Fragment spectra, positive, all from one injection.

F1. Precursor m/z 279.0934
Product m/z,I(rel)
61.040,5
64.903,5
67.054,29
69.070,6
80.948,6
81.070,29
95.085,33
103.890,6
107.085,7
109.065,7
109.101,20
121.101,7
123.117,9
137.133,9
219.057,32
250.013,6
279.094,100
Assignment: The ion is C18H16OP+. Eluted at 4.8 min.

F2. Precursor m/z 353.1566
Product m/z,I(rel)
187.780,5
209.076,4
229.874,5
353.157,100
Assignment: Tentative composition C16H26NaO7+. A better scan would help confirm this. Eluted at 4.8 min.

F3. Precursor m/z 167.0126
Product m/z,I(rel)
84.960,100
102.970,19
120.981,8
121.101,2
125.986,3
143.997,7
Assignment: Likely inorganic or metal-containing ion. Confidence 0.80. Eluted at 4.9 min.

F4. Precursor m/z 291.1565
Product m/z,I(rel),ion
55.055,6,C4H7+
57.034,4,C3H5O+
67.054,8,C5H7+
69.070,6,C5H9+
79.055,5,C6H7+
81.070,7,C6H9+
93.070,7,C7H9+
95.086,5,C7H11+
107.049,8,C7H7O+
107.086,6,C8H11+
109.065,5,C7H9O+
121.065,6,C8H9O+
121.101,7,C9H13+
123.080,6,C8H11O+
131.086,7,C10H11+
135.080,9,C9H11O+
135.117,4,C10H15+
145.101,6,C11H13+
147.080,6,C10H11O+
149.096,9,C10H13O+
150.018,4,
161.096,6,C11H13O+
273.185,17,
274.192,5,
291.156,100,C15H24NaO4+ (precursor)
Assignment: The ion is C15H24NaO4+. This ion alone may not settle the call. Confidence 0.96. Eluted at 5.0 min.

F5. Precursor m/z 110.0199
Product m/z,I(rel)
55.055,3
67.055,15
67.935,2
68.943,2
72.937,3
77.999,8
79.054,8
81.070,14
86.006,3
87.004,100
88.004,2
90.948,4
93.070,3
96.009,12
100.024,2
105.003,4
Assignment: Unknown. Eluted at 5.0 min.

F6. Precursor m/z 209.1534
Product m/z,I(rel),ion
56.965,3,
57.071,3,C4H9+
67.054,3,C5H7+
84.960,4,
90.066,3,
91.054,3,C7H7+
93.034,5,C6H5O+
93.070,3,C7H9+
95.049,3,C6H7O+
106.041,6,C7H6O+•
121.065,7,C8H9O+ (C5H12O lost)
125.059,4,C7H9O2+ (C6H12 lost)
137.095,3,C9H13O+ (C4H8O lost)
149.060,14,
151.076,3,C9H11O2+ (C4H10 lost)
153.091,4,C9H13O2+ (C4H8 lost)
177.054,5,
193.122,5,C12H17O2+ (CH4 lost)
209.154,100,C13H21O2+ (precursor)
Assignment: C13H21O2+; most likely C13H20O2 as [M+H]+. No structure assigned. A better scan would help confirm this. Confidence 0.85. Eluted at 5.1 min.
Ranked candidates for C13H20O2 [M+H]+: 4-hexyl-2-methoxyphenol, CCCCCCc1ccc(O)c(OC)c1, p=14%; 2-methoxy-4-[(3R)-3-methylpentyl]phenol, CCC(C)CCc1ccc(O)c(OC)c1, p=5%; 4-heptylbenzene-1,2-diol, CCCCCCCc1ccc(O)c(O)c1, p=4%; 3-hexyl-5-methoxyphenol, CCCCCCc1cc(O)cc(OC)c1, p=3%; something else, p=74%

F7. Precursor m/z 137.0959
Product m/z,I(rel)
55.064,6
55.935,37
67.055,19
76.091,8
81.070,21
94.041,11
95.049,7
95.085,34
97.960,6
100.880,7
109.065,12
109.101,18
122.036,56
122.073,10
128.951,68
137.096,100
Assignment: The ion is C9H13O+. Eluted at 5.1 min.

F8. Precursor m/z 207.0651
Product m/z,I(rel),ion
67.055,6,C5H7+
84.960,44,
86.066,7,
91.054,10,C7H7+
93.070,10,C7H9+
104.014,7,
108.057,6,C7H8O+•
109.102,9,
119.049,21,C8H7O+ (C3H4O3 lost)
119.086,12,C9H11+ (C2O4 lost)
125.985,11,
136.052,10,C8H8O2+•
147.044,31,C9H7O2+ (C2H4O2 lost)
147.117,9,
149.060,8,C9H9O2+ (C2H2O2 lost)
151.075,14,C9H11O2+ (C2O2 lost)
164.047,33,C9H8O3+•
169.896,6,
179.070,43,C10H11O3+ (CO lost)
189.165,9,
192.042,13,C10H8O4+•
207.065,100,C11H11O4+ (precursor)
Assignment: C11H11O4+; most likely C11H10O4 as [M+H]+. No structure assigned. Confidence 0.92. Eluted at 5.2 min.

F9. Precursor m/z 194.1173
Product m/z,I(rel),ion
58.066,21,C3H8N+
84.960,4,
91.054,2,
107.049,5,C7H7O+ (C4H9NO lost)
109.101,3,C8H13+ (C3H3NO2 lost)
135.044,58,C8H7O2+ (C3H9N lost)
135.081,1,
136.047,3,
137.095,1,
149.132,1,
153.055,4,
161.060,2,
171.033,2,
189.043,3,
194.117,100,C11H16NO2+ (precursor)
Assignment: [M]+ of C11H16NO2; best candidate, uncertain: (4-carboxyphenyl)methyl-trimethylazanium, C[N+](C)(C)Cc1ccc(C(=O)O)cc1. Confidence 0.56. Eluted at 5.2 min.
Ranked candidates for C11H16NO2 [M]+: (4-carboxyphenyl)methyl-trimethylazanium, C[N+](C)(C)Cc1ccc(C(=O)O)cc1, p=56%; (3-carboxyphenyl)methyl-trimethylazanium, C[N+](C)(C)Cc1cccc(C(=O)O)c1, p=6%; something else, p=38%

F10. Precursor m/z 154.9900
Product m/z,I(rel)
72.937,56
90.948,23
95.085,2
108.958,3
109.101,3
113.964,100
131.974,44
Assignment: Likely inorganic or metal-containing ion. Confidence 0.80. Eluted at 5.2 min.

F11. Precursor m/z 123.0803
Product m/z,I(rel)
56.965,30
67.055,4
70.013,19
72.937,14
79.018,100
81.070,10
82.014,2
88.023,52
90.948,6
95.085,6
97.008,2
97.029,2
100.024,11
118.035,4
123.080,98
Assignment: C8H11O+; most likely C8H10O as [M+H]+. No structure assigned. Eluted at 5.2 min.

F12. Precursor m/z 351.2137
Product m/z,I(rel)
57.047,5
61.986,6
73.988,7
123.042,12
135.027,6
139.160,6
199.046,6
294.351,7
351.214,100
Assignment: Tentative composition C18H32NaO5+. This ion alone may not settle the call. Eluted at 5.3 min.

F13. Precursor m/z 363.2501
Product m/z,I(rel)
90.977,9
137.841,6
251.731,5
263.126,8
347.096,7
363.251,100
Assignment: Tentative composition C20H36NaO4+. Eluted at 5.3 min.

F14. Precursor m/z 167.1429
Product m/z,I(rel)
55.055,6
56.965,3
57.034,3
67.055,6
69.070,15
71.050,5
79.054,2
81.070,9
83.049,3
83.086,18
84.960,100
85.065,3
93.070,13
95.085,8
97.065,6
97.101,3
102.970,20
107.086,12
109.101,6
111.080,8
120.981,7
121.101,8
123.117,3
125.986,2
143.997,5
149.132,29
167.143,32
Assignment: The ion is C11H19O+. Eluted at 5.4 min.

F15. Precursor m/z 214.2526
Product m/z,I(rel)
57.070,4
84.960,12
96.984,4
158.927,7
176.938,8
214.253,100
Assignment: Tentative composition C14H32N+. Eluted at 5.4 min.

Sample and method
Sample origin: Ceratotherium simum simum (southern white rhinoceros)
MS platform: Q Exactive
Latitude and longitude as deposited: 32.88 N, 117.23 W
Material: feces
Sex: female
Method: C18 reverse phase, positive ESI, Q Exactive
Health: healthy
Setting: zoo
Extract: methanol-water (1:1)
Study: SD Zoo - Rhino fecal samples 2019
Tags: Rhino, fecal
